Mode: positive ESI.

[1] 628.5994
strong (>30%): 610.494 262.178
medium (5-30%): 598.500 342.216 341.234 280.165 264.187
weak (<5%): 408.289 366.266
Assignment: Ion formula C42H78NO2+; adduct and structure open. This scan alone may not settle the call. Much of the strong signal is not assigned to this ion. Elutes at 23.4 min.

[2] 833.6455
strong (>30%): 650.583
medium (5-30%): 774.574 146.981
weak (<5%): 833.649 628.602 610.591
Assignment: Ion C47H91N2NaO6P+, likely [M+Na]+ of C47H91N2O6P; structure open. Class: Sphingolipids. Elutes at 22.1 min.
Peak assignments: 146.981 C2H5NaO4P+ | 774.574 C44H82NNaO6P+ (C3H9N lost) | 833.649 precursor

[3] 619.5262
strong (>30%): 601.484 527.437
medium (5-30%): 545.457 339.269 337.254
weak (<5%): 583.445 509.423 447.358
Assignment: Ion formula probably C39H71O5+. Another ion of the same compound would help confirm this. Much of the strong signal is not assigned to this ion. Elutes at 22.3 min.

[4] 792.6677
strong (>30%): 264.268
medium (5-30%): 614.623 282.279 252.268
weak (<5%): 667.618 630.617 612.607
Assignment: Likely the lipid HexCer 42:2;O2 (C48H91NO8, [M+H-H2O]+). Elutes at 23.3 min.
Peak assignments: 252.268 C17H34N+ | 264.268 C18H34N+ | 282.279 C18H36NO+ | 614.623 C42H80NO+

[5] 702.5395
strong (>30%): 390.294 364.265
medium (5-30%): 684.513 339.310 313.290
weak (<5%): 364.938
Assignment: Ion formula probably C39H77NO7P+. This scan alone may not settle the call. Elutes at 21.5 min.

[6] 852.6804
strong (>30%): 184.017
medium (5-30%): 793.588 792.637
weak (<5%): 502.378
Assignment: Ion formula probably C50H95NO7P+. This scan alone may not settle the call. Elutes at 23.7 min.

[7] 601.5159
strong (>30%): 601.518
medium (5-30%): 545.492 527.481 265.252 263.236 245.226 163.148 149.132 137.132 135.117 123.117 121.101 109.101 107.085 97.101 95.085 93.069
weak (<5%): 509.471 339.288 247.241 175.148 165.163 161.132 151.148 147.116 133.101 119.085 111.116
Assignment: Ion formula probably C39H69O4+. Elutes at 22.2 min.
Peak assignments: 93.069 C7H9+ | 95.085 C7H11+ | 97.101 C7H13+ | 107.085 C8H11+ | 109.101 C8H13+ | 111.116 C8H15+ | 119.085 C9H11+ | 121.101 C9H13+ | 123.117 C9H15+ | 133.101 C10H13+ | 135.117 C10H15+ | 137.132 C10H17+ | 147.116 C11H15+ | 149.132 C11H17+ | 151.148 C11H19+ | 161.132 C12H17+ | 163.148 C12H19+ | 165.163 C12H21+ | 175.148 C13H19+ | 245.226 C18H29+ | 247.241 C18H31+ | 263.236 C18H31O+ | 265.252 C18H33O+ | 339.288 C21H39O3+ | 509.471 C36H61O+ (C3H8O3 lost) | 527.481 C36H63O2+ (C3H6O2 lost) | 545.492 C36H65O3+ (C3H4O lost) | 601.518 precursor

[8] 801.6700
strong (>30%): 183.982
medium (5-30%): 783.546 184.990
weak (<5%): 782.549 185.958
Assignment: Ion formula probably C46H92N2O6P+. The selected precursor is its M+2 isotope peak. Elutes at 22.7 min.

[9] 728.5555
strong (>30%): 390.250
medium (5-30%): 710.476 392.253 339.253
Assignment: Ion formula probably C41H79NO7P+. This scan alone may not settle the call. Elutes at 21.6 min.

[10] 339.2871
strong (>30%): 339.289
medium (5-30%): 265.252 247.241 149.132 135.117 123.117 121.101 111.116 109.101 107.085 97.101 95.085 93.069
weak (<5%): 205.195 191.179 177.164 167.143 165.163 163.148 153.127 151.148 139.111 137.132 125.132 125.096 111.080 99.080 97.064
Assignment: Ion C21H39O3+, likely [M+H-H2O]+ of C21H40O4; structure open. Elutes at 23.2 min.
Peak assignments: 93.069 C7H9+ | 95.085 C7H11+ | 97.064 C6H9O+ | 97.101 C7H13+ | 99.080 C6H11O+ | 107.085 C8H11+ | 109.101 C8H13+ | 111.080 C7H11O+ | 111.116 C8H15+ | 121.101 C9H13+ | 123.117 C9H15+ | 125.096 C8H13O+ | 125.132 C9H17+ | 135.117 C10H15+ | 137.132 C10H17+ | 139.111 C9H15O+ | 149.132 C11H17+ | 151.148 C11H19+ | 153.127 C10H17O+ | 163.148 C12H19+ | 165.163 C12H21+ | 167.143 C11H19O+ | 177.164 C13H21+ | 191.179 C14H23+ | 205.195 C15H25+ | 247.241 C18H31+ (C3H8O3 lost) | 265.252 C18H33O+ (C3H6O2 lost) | 339.289 precursor

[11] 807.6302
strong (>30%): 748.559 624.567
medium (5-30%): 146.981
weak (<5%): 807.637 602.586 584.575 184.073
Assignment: A weak lead: SM 40:2;O2, C45H89N2O6P, [M+Na]+. Elutes at 22.2 min.
Peak assignments: 146.981 C2H5NaO4P+ | 748.559 C42H80NNaO6P+ (C3H9N lost) | 807.637 precursor

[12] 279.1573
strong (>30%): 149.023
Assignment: Ion C16H23O4+, likely [M+H]+ of C16H22O4; structure open. Class: Benzene and substituted derivatives. Elutes at 23.6 min.
Peak assignments: 149.023 C8H5O3+
Structure candidates for C16H22O4 [M+H]+, most likely first: Dibutyl phthalate, CCCCOC(=O)c1ccccc1C(=O)OCCCC, p=0.27 | Diisobutyl phthalate, CC(C)COC(=O)c1ccccc1C(=O)OCC(C)C, p=0.08 | Octyl hydrogen phthalate, CCCCCCCCOC(=O)c1ccccc1C(=O)O, p=0.07 | other, p=0.58

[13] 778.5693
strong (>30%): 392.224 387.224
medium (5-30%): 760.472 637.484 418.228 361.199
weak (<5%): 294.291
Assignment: Ion formula C45H81NO7P+; adduct and structure open. Class: Glycerophospholipids. This scan alone may not settle the call. Elutes at 21.7 min.

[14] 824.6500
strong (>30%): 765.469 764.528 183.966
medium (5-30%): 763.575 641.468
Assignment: Ion formula probably C48H91NO7P+. This scan alone may not settle the call. Much of the strong signal is not assigned to this ion. Elutes at 22.4 min.

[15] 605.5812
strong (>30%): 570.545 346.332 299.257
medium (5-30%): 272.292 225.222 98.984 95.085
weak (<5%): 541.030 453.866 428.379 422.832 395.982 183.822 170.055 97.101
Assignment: Losses from the precursor: H2O + NH3 to 570.545. By mass alone: 95.085 C7H11+. Elutes at 22.4 min.

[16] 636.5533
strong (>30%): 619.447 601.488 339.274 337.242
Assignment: Ion formula probably C39H74NO5+. This scan alone may not settle the call. Much of the strong signal is not assigned to this ion. Elutes at 22.3 min.

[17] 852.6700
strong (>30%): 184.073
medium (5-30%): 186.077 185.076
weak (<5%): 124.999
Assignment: A weak lead: PC O-42:5, C50H92NO7P, [M+H]+. The selected precursor is its M+2 isotope peak. Elutes at 22.7 min.

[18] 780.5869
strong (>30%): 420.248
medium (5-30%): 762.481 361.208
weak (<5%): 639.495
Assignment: Ion formula C45H83NO7P+; adduct and structure open. This scan alone may not settle the call. Elutes at 22.8 min.

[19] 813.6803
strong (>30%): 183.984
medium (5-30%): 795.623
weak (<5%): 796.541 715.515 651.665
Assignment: Ion formula probably C47H94N2O6P+. This scan alone may not settle the call. Much of the strong signal is not assigned to this ion. Elutes at 23.7 min.

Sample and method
Organism or sample type: Homo sapiens
MS platform: LTQ Velos ETD
Clinical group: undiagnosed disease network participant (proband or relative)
Material: blood plasma
Method: LC-MS/MS lipidomics, positive mode
Project: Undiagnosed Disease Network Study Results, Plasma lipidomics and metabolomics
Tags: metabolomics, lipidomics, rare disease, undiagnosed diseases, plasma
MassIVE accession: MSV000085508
